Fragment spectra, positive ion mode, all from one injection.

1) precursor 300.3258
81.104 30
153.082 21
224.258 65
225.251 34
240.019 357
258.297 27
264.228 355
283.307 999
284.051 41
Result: Best ion formula, uncertain: C19H42NO+. A better scan would help confirm this. Much of the strong signal is not assigned to this ion. Retention time: 3817 s.

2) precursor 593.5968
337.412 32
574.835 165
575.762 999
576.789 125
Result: Composition C38H77N2O2+; not identified further. A better scan would help confirm this. Much of the strong signal is not assigned to this ion. Retention time: 3795 s.

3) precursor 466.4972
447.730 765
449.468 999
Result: Best ion formula, uncertain: C31H64NO+. A better scan would help confirm this. Retention time: 3802 s.

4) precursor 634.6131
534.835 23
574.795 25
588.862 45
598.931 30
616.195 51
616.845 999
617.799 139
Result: Composition C41H80NO3+; not identified further. A better scan would help confirm this. Retention time: 3798 s.

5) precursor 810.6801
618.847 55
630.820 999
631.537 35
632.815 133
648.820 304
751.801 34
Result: Best ion formula, uncertain: C48H92NO8+. Much of the strong signal is not assigned to this ion. Retention time: 3800 s.

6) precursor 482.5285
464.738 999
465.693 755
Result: Best ion formula, uncertain: C32H68NO+. Retention time: 3813 s.

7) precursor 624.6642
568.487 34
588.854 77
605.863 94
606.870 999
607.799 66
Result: Best ion formula, uncertain: C41H86NO2+. Retention time: 3794 s.

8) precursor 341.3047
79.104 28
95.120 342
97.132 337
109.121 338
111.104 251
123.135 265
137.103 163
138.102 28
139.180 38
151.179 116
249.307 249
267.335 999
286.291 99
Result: Composition C21H41O3+; not identified further. A better scan would help confirm this. Retention time: 3826 s.

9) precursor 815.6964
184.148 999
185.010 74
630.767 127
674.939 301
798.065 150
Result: Best ion formula, uncertain: C47H96N2O6P+. A better scan would help confirm this. Much of the strong signal is not assigned to this ion. Retention time: 3797 s.

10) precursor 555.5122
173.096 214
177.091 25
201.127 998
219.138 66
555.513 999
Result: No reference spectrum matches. Formula candidates: C38H67O2+ (89% of fragment height). If C38H67O2+: fragment formulas: 219.138 C14H19O2+, 201.127 C14H17O+, 173.096 C12H13O+. Retention time: 3813 s.

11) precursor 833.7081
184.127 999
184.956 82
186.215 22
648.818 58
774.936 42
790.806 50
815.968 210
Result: Best ion formula, uncertain: C47H98N2O7P+. A better scan would help confirm this. Much of the strong signal is not assigned to this ion. Retention time: 3816 s.

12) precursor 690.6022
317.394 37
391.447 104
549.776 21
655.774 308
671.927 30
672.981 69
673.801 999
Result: Composition C43H80NO5+; not identified further. A better scan would help confirm this. Much of the strong signal is not assigned to this ion. Retention time: 3807 s.

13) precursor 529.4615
147.044 224 C9H7O2+
165.055 999 C9H9O3+
175.112 57 C12H15O+
203.107 222 C13H15O2+
221.117 805 C13H17O3+
259.169 501 C17H23O2+
277.180 34
Result: [M+H]+ of C35H60O3; a weak lead is CCCCCCCCCCCCCCCCCCOC(=O)C=Cc1cc(C(C)(C)C)c(O)c(C(C)(C)C)c1 or something close to it. Confidence 0.70. Retention time: 3820 s.
Structure candidates for C35H60O3 [M+H]+, most likely first: CCCCCCCCCCCCCCCCCCOC(=O)C=Cc1cc(C(C)(C)C)c(O)c(C(C)(C)C)c1 70%; none of these 30%

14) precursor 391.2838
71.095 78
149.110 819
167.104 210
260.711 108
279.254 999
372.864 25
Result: Best ion formula, uncertain: C24H39O4+. A better scan would help confirm this. Retention time: 3812 s.

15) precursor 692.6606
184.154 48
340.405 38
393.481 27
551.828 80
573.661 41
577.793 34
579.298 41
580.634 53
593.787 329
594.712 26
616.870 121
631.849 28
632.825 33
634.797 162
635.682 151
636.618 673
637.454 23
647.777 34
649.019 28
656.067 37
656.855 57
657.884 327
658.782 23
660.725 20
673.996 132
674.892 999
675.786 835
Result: Likely inorganic or metal-containing ion. A better scan would help confirm this. Confidence 0.72. Retention time: 3802 s.

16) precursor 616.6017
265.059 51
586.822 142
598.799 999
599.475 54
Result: Composition C41H78NO2+; not identified further. A better scan would help confirm this. Much of the strong signal is not assigned to this ion. Retention time: 3797 s.

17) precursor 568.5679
95.086 24
252.268 43 C17H34N+
264.269 35
265.253 22
267.268 289 C18H35O+
268.272 289
269.275 33
270.279 54
282.279 675 C18H36NO+
296.331 98 C20H42N+
300.290 999 C18H38NO2+
310.311 31
312.326 596 C20H42NO+
328.322 28
550.550 78
Result: Probably Cer 36:0;O2, C36H73NO3, as [M+H]+. Confidence 0.77. Retention time: 3818 s.

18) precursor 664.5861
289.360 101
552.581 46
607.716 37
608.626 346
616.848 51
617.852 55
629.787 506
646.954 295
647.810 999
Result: Likely inorganic or metal-containing ion. Confidence 0.80. Retention time: 3811 s.

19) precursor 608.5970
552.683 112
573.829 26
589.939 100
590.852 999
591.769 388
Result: Composition C39H78NO3+; not identified further. A better scan would help confirm this. Retention time: 3805 s.

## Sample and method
Sample origin: Homo sapiens
Acquired on: LTQ Orbitrap Velos
Study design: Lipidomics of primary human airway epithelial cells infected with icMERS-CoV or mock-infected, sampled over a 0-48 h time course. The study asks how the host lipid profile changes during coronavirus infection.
Treatment: mock infection
Time: 24 h
Method: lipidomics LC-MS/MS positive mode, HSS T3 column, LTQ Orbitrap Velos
Material: primary human airway epithelial cells
Dataset: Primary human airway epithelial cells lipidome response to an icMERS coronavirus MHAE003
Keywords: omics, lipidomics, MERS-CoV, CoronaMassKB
